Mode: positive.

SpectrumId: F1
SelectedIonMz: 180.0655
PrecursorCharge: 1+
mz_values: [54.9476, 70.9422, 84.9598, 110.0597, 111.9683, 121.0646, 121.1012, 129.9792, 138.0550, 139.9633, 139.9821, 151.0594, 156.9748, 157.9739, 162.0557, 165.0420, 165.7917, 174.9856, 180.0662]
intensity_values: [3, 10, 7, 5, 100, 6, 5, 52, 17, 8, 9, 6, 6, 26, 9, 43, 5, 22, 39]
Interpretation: Neutral losses: C2H2O to 138.0550. Small ions: 138.0550 C7H8NO2+, 121.0646 C8H9O+. It comes off at 8 s.

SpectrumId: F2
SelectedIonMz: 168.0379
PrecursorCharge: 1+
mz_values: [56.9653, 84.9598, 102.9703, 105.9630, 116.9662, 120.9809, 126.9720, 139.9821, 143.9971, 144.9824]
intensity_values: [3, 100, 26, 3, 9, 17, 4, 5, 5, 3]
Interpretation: Likely inorganic or metal-containing ion. (p = 0.80). It comes off at 9 s.

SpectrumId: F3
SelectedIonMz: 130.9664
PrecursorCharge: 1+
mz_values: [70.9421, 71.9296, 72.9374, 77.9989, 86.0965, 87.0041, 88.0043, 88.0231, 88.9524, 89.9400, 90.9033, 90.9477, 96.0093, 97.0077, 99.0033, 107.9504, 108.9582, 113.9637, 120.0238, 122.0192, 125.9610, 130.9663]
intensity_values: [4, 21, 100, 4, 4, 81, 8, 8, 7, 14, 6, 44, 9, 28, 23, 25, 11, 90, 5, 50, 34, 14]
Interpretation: Likely iron adduct ion: FeC2H5NO2+. (p = 0.97). It comes off at 9 s.

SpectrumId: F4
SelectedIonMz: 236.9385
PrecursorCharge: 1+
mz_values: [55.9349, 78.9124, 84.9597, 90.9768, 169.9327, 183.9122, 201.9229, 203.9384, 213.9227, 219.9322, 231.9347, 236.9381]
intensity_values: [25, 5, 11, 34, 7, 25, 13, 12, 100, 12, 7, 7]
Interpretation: Likely inorganic or metal-containing ion. (p = 0.80). It comes off at 11 s.

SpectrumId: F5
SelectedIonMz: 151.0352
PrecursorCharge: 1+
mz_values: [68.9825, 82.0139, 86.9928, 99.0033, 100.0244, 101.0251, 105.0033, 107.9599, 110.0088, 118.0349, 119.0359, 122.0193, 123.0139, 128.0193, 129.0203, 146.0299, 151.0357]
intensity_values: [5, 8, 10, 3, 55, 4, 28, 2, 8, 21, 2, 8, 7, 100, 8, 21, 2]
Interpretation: Likely magnesium adduct ion: MgC5H7N2O2+. (p = 0.79). It comes off at 13 s.

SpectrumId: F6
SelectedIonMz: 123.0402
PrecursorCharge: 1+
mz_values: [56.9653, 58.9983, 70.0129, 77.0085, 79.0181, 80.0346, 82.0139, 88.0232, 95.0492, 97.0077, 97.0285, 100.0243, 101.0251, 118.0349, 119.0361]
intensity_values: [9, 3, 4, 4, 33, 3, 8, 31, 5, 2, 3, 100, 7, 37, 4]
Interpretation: Likely magnesium adduct ion: MgC4H7N2O+. A better scan would help confirm this. (p = 0.90). It comes off at 13 s.

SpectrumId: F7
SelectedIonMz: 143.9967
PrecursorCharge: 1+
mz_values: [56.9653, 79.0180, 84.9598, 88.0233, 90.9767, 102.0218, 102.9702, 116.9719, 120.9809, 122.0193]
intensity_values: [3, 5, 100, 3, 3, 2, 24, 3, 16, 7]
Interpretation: Likely inorganic or metal-containing ion. (p = 0.80). It comes off at 13 s.

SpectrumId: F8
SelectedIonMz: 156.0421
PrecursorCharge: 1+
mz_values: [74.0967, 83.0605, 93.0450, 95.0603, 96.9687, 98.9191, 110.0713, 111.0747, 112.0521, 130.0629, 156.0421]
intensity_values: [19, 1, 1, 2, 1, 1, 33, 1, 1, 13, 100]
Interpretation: No annotation. It comes off at 15 s.

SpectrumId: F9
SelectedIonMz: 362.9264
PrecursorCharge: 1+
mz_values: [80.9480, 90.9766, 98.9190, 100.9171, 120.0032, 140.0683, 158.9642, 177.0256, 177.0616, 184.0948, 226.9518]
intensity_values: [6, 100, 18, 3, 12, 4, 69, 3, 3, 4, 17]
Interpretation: Likely inorganic or metal-containing ion. (p = 0.80). It comes off at 15 s.

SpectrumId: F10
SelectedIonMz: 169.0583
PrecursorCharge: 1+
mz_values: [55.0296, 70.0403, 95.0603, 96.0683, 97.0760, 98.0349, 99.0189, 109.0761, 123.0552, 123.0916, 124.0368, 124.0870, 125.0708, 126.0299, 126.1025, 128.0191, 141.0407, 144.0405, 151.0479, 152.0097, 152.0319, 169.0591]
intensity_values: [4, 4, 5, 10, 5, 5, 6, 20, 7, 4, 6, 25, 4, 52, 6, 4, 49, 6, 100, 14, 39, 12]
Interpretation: Likely Glutamine, NC(=O)CCC(N)C(=O)O (C5H10N2O3, [M+Na]+). It comes off at 16 s.

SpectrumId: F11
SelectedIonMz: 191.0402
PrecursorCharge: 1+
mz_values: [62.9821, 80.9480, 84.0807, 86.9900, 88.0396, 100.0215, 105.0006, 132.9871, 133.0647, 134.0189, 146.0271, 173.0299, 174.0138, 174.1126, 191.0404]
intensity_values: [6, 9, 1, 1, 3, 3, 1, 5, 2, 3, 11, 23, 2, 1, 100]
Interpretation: Neutral losses: H2O to 173.0299. It comes off at 17 s.

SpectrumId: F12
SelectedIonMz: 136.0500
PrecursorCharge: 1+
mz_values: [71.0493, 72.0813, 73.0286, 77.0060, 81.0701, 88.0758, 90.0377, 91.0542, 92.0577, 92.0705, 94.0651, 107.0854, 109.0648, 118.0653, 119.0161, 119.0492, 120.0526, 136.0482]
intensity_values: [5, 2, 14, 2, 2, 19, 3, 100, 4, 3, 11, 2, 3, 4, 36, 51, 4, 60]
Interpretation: Small ions: 91.0542 C7H7+, 73.0286 C3H5O2+. It comes off at 17 s.

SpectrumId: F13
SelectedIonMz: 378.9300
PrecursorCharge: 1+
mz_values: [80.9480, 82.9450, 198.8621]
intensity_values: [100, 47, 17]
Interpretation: Likely inorganic or metal-containing ion. (p = 0.80). It comes off at 19 s.

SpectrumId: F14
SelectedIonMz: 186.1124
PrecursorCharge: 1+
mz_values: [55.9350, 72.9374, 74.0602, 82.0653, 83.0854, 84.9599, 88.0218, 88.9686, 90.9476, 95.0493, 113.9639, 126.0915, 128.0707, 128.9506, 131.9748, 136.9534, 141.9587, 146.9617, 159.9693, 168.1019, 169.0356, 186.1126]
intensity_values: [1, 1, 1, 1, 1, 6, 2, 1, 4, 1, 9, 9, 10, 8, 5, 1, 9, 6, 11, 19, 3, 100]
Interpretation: Ion C9H16NO3+, likely [M+H]+ of C9H15NO3; structure open. It comes off at 20 s.

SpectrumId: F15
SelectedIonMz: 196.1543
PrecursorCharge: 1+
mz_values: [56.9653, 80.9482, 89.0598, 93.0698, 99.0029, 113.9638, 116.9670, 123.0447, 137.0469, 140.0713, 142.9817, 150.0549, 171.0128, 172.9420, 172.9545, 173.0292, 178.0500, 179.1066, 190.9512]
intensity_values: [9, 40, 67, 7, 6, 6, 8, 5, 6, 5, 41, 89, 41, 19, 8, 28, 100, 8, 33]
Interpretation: Ion formula C8H22NO4+; adduct and structure open. A better scan would help confirm this. Much of the strong signal is not assigned to this ion. It comes off at 22 s.

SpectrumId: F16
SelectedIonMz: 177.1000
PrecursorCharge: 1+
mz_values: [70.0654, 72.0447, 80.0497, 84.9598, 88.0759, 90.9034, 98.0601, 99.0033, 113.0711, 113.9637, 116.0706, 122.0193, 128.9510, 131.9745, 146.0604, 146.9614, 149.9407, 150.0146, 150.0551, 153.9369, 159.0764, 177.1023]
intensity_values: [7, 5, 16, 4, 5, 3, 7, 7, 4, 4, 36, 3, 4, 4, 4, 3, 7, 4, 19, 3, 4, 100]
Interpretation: Small ions: 116.0706 C5H10NO2+, 113.0711 C5H9N2O+, 98.0601 C5H8NO+, 88.0759 C4H10NO+, 80.0497 C5H6N+, 72.0447 C3H6NO+, 70.0654 C4H8N+. It comes off at 22 s.

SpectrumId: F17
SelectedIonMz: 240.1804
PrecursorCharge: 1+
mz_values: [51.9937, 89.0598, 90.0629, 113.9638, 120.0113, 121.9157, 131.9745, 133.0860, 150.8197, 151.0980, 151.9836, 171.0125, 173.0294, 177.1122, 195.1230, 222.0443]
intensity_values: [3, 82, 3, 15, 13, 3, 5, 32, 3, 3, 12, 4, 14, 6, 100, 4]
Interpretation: Best ion formula, uncertain: C10H26NO5+. The call may need more than this one scan. (p = 0.80). It comes off at 24 s.
Assigned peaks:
89.0598 = C4H9O2+ (C6H17NO3 lost)
177.1122 = C8H17O4+ (C2H9NO lost)
195.1230 = C8H19O5+ (C2H7N lost)
Structure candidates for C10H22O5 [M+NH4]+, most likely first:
3,6,9,12-Tetraoxatetradecan-1-ol, CCOCCOCCOCCOCCO (36%)
something else (64%)

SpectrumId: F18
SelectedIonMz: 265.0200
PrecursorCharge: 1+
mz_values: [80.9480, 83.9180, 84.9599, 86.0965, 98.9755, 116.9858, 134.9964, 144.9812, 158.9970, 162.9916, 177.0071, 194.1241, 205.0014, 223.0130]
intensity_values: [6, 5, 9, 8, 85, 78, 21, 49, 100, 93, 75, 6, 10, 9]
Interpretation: Likely calcium adduct ion: CaC5H14O8Na+. (p = 0.74). It comes off at 24 s.

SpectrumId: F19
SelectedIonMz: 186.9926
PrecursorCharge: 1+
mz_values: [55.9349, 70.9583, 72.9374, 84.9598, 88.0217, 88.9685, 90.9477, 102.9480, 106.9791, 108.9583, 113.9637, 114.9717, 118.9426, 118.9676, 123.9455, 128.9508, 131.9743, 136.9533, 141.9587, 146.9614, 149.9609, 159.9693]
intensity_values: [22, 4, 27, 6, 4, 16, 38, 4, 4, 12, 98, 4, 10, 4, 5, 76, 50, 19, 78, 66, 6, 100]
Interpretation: Likely inorganic or metal-containing ion. (p = 0.80). It comes off at 25 s.

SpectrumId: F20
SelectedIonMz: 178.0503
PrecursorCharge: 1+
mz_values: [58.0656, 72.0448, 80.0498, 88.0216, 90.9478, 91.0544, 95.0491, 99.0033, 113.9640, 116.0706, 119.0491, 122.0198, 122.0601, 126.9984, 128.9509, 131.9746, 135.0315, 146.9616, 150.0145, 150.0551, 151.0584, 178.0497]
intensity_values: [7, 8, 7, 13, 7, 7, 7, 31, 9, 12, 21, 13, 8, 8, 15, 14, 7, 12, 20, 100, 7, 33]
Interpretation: Best ion formula, uncertain: C9H8NO3+. It comes off at 27 s.

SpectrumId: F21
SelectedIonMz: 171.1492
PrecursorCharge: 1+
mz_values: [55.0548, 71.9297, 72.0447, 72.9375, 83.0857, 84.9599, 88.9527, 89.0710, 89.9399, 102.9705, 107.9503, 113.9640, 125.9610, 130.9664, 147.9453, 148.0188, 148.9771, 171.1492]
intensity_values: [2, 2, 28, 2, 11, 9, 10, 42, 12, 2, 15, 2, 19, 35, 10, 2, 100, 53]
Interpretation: Best ion formula, uncertain: C9H19N2O+. Much of the strong signal is not assigned to this ion. It comes off at 33 s.

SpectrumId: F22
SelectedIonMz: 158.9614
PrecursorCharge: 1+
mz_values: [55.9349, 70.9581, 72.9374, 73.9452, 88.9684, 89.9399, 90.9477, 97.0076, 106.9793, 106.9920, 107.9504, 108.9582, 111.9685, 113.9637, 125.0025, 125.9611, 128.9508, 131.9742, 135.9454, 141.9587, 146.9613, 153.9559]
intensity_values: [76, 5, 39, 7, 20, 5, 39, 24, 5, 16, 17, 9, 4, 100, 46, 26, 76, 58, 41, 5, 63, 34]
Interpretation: Likely inorganic or metal-containing ion. (p = 0.80). It comes off at 34 s.

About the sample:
Organism: Homo sapiens
Acquired on: Q Exactive
Preparation in this study: DDA LC-MS/MS on Q Exactive; plasma (NIST SRM 1950) alone or spiked with PEG or swab extract.
Method: DDA, Q Exactive
Treatment: spiked with swab extract
Material: plasma (NIST SRM 1950)
Project: KendrickMassFilter EvaluationDataset PUBLIC
